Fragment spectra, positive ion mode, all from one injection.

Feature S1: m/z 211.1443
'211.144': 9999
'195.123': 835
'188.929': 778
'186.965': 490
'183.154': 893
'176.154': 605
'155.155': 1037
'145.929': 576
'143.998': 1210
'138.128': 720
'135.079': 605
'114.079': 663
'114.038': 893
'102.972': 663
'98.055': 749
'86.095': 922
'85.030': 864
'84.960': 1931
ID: C11H19N2O2+; most likely C11H18N2O2 as [M+H]+. No structure assigned. Retention time: 13.0 min.

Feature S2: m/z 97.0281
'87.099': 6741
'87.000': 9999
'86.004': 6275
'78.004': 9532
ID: Composition C5H5O2+; not identified further. This scan alone may not settle the call. Retention time: 12.6 min.

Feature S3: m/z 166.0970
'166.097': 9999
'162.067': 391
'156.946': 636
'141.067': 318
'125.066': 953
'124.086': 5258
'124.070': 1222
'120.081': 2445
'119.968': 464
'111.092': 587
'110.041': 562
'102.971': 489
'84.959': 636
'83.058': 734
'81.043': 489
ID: Composition C8H12N3O+; not identified further. This scan alone may not settle the call. Retention time: 12.2 min.

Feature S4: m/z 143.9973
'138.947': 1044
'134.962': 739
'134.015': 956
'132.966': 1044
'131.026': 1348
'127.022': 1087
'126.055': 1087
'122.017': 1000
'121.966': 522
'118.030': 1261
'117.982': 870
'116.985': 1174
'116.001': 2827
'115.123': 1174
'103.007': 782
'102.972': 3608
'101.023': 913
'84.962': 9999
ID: Probably not a sample metabolite as such: calcium adduct ion, CaC3H6NO3+. This scan alone may not settle the call. Retention time: 12.7 min.

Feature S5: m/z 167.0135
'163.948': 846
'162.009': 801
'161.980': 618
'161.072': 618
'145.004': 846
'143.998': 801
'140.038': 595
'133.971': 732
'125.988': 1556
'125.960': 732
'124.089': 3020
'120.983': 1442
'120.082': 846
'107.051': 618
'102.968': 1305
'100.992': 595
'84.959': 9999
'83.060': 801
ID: Probably not a sample metabolite as such: calcium adduct ion, CaC5H7N2O2+. This scan alone may not settle the call. Retention time: 12.6 min.

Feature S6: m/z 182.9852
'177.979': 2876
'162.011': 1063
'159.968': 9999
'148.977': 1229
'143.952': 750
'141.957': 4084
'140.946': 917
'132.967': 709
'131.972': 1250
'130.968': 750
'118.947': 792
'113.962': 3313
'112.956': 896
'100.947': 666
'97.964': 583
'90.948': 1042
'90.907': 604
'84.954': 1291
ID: Reads as inorganic or metal-containing ion. Retention time: 12.4 min.

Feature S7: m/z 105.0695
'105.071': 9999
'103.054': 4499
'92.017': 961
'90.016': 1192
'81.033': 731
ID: Best ion formula, uncertain: C8H9+. Retention time: 12.5 min.

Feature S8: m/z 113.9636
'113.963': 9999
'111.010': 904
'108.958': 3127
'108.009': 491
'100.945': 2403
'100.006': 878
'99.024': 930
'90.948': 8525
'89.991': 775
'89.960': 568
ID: Reads as inorganic or metal-containing ion. Retention time: 12.3 min.

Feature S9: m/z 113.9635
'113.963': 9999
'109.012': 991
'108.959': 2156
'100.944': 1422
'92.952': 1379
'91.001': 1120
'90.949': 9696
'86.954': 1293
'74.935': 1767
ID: Reads as inorganic or metal-containing ion. Retention time: 12.7 min.

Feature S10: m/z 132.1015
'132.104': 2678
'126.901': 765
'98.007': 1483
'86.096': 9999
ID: C6H14NO2+; most likely C6H13NO2 as [M+H]+. No structure assigned. Retention time: 11.8 min.
Peak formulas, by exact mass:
  86.096 C5H12N+ (CH2O2 lost)
Structure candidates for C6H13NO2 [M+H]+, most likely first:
  Isoleucine, CCC(C)C(N)C(=O)O, p=11%
  not listed, p=89%

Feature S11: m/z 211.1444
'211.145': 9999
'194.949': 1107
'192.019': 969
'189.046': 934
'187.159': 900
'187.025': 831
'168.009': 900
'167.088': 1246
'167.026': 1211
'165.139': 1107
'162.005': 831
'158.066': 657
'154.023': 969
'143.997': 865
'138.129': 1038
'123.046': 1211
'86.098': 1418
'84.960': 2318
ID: Best ion formula, uncertain: C11H19N2O2+. Retention time: 12.4 min.

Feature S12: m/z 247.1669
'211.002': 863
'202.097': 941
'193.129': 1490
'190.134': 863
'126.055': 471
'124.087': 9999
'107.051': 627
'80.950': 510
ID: Composition C12H19N6+; not identified further. This scan alone may not settle the call. Retention time: 11.8 min.
Peak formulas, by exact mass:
  124.087 C6H10N3+
  190.134 C11H16N3+ (CH3N3 lost)

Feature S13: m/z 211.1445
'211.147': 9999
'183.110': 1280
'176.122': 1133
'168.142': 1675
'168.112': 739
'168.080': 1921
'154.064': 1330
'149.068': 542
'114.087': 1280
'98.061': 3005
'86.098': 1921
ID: Fragments with one fitting formula: 98.061 C5H8NO+. No formula scored well. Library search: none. Retention time: 11.9 min.

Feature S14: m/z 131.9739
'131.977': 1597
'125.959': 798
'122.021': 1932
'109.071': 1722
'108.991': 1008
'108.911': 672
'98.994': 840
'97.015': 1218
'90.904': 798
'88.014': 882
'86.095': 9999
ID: Probably not a sample metabolite as such: iron adduct ion, FeC2H6NO2+. This scan alone may not settle the call. Retention time: 12.8 min.

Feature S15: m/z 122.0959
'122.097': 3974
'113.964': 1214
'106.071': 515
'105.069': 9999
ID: Composition C8H12N+; not identified further. This scan alone may not settle the call. Retention time: 12.5 min.
Peak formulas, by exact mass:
  105.069 C8H9+ (NH3 lost)
  122.097 C8H12N+ precursor

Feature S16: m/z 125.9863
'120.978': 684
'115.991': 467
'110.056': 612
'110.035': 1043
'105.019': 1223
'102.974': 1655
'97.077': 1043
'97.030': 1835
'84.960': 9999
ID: Probably not a sample metabolite as such: calcium adduct ion, CaC3H4NO2+. Retention time: 13.0 min.

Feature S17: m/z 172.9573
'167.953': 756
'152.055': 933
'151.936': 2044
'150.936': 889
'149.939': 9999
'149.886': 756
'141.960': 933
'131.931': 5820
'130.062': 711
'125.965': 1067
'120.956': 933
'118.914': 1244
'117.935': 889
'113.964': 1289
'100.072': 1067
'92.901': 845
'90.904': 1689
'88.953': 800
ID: Reads as inorganic or metal-containing ion. Retention time: 12.4 min.

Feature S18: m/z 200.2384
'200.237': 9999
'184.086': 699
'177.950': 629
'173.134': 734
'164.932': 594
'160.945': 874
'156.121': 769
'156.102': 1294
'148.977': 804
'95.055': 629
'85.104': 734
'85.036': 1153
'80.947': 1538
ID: Best ion formula, uncertain: C13H30N+. This scan alone may not settle the call. Retention time: 11.9 min.

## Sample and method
Species: Escherichia coli
Acquired on: maXis 4G
Preparation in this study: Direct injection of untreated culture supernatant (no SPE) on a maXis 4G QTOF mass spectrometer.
Method: direct injection, maXis 4G
Extract: untreated, no SPE
Material: culture supernatant
Setting: American Gut bloom isolates
Data set: AMG Bloom Attack untreated supernatant
Keywords: bloom, bacteria, cultures
